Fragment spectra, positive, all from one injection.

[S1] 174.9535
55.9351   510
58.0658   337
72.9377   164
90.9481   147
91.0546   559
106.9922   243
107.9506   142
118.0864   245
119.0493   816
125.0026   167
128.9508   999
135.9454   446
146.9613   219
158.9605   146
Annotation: Reads as inorganic or metal-containing ion. (p = 0.80). tR 115 s.

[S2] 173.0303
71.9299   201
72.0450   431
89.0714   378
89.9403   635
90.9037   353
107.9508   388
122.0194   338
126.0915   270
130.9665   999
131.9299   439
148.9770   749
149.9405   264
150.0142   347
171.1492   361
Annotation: Reads as inorganic or metal-containing ion. (p = 0.80). tR 108 s.

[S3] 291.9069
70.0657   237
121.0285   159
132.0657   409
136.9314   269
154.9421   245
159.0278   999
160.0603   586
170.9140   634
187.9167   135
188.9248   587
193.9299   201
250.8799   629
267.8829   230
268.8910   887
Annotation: Reads as inorganic or metal-containing ion. (p = 0.80). tR 39 s.

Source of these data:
Source: Mus musculus
Instrument: Q Exactive
Method: C8 column, positive mode, Q Exactive
Extract: methanol-water (1:1)
Material: heart slices
Latitude and longitude as deposited: 35.19 N, 97.44 W
Dataset: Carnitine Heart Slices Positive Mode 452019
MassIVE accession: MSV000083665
